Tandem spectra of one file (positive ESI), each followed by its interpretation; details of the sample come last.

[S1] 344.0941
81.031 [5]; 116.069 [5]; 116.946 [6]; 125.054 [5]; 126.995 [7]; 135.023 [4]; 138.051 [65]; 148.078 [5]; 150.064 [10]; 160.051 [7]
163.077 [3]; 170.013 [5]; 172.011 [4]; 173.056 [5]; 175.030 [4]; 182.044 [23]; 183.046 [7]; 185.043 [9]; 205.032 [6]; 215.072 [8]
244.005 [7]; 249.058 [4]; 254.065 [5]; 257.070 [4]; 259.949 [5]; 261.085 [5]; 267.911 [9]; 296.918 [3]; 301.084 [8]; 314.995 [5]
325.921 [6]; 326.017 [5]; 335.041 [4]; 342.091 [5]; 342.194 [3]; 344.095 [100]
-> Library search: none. Formula: undetermined. Losses from the precursor: C6H10O5 to 182.044. Small ions: 116.069 C5H10NO2+. Eluted at 52 s.

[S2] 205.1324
94.984 [8]; 106.990 [4]; 109.100 [5] C8H13+; 117.055 [7]; 121.078 [7]; 156.976 [6]; 160.073 [67] C10H10NO+; 161.038 [8]; 161.078 [15]; 164.052 [3]
164.976 [9]; 182.975 [11]; 200.993 [8]; 205.134 [100] precursor
-> C12H17N2O+; most likely C12H16N2O as [M+H]+. No structure assigned. This scan alone may not settle the call. Eluted at 54 s.
Ranked candidates for C12H16N2O [M+H]+: 0.26 Bufotenine, CN(C)CCc1c[nH]c2ccc(O)cc12; 0.08 Psilocin, CN(C)CCc1c[nH]c2cccc(O)c12; 0.66 not listed

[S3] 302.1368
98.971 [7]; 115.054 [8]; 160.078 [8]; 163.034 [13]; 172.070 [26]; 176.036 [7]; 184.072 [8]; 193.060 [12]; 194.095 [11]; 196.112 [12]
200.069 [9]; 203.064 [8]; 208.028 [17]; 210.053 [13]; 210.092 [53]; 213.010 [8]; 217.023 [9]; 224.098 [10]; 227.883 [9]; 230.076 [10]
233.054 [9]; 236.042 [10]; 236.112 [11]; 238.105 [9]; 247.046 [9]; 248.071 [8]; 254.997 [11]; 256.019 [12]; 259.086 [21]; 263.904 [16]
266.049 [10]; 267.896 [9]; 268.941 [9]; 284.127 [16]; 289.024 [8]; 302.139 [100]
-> Ion formula probably C17H20NO4+. Eluted at 59 s.

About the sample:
Organism: Citrus sinensis
Instrument: maXis 4G
Preparation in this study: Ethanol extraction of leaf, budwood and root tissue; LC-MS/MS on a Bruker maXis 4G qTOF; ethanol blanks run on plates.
Strain: Valencia scion
Disease rating: 5
Genotype: rootstock Swingle
Material: Roots
Extract: ethanol
Setting: orchard grove
Study: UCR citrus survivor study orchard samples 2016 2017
